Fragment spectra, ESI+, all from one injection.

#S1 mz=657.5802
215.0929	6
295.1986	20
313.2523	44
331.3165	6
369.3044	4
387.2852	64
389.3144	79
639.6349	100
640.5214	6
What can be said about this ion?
The ion is C43H77O4+. A better scan would help confirm this. Much of the strong signal is not assigned to this ion. Retention 3852 s.

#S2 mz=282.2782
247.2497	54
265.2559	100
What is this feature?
Tentative composition C18H36NO+. Retention 3856 s.

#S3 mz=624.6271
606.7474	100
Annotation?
Tentative composition C40H82NO3+. Much of the strong signal is not assigned to this ion. Retention 3876 s.

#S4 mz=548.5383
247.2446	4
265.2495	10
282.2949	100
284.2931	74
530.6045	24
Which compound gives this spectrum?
The ion is C36H70NO2+. A better scan would help confirm this. Much of the strong signal is not assigned to this ion. Retention 3882 s.

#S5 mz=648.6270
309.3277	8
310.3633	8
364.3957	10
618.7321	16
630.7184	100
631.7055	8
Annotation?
The ion is C42H82NO3+. A better scan would help confirm this. Much of the strong signal is not assigned to this ion. Retention 3900 s.

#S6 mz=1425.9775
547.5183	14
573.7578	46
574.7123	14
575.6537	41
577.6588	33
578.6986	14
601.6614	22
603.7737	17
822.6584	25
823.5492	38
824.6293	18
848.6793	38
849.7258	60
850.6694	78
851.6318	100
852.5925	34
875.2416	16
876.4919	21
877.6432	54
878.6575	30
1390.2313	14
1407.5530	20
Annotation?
Tentative composition C79H143O17P2+. This ion alone may not settle the call. Much of the strong signal is not assigned to this ion. Retention 3907 s.

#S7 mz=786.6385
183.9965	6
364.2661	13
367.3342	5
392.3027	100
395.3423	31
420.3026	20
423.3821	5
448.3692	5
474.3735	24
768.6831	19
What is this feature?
Tentative composition C45H89NO7P+. A better scan would help confirm this. Retention 3916 s.

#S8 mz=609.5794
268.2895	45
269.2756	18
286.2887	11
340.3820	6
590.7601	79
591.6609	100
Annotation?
Reads as inorganic or metal-containing ion. Retention 3933 s.

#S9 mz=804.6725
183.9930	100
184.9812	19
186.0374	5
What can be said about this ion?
Tentative composition C46H93NO7P+. What was isolated is the M+2 isotope of that ion. Retention 3936 s.

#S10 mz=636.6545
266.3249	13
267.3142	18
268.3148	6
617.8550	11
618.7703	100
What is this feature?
Reads as inorganic or metal-containing ion. A better scan would help confirm this. Retention 3957 s.

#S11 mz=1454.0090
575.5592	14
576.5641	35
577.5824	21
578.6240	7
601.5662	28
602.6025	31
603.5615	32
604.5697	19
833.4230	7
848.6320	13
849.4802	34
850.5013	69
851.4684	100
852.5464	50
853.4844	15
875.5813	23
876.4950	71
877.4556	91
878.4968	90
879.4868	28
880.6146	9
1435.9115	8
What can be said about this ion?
Tentative composition C81H147O17P2+. This ion alone may not settle the call. Much of the strong signal is not assigned to this ion. Retention 3959 s.

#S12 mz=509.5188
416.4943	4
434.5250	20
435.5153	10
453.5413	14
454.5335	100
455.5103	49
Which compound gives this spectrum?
Reads as inorganic or metal-containing ion. Retention 3960 s.

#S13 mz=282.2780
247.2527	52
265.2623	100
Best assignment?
Tentative composition C18H36NO+. Much of the strong signal is not assigned to this ion. Retention 3983 s.

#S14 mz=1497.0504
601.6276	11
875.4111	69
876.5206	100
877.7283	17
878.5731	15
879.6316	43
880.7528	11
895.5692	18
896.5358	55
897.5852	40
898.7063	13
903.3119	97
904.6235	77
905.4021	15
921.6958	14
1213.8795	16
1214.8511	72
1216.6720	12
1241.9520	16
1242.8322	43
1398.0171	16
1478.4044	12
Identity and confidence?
Tentative composition C83H152NO17P2+. Much of the strong signal is not assigned to this ion. Retention 3987 s.

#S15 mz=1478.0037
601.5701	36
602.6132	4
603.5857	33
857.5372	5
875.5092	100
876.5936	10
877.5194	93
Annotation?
Tentative composition C81H148NaO17P2+. A better scan would help confirm this. Much of the strong signal is not assigned to this ion. Retention 4000 s.

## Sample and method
Organism or sample type: Homo sapiens
Acquired on: LTQ Orbitrap Velos
Material: Calu-3 2B4 cells
Treatment: MERS-CoV delta4b mutant infection
Method: lipidomics, positive mode
Time: 7 hours
Project: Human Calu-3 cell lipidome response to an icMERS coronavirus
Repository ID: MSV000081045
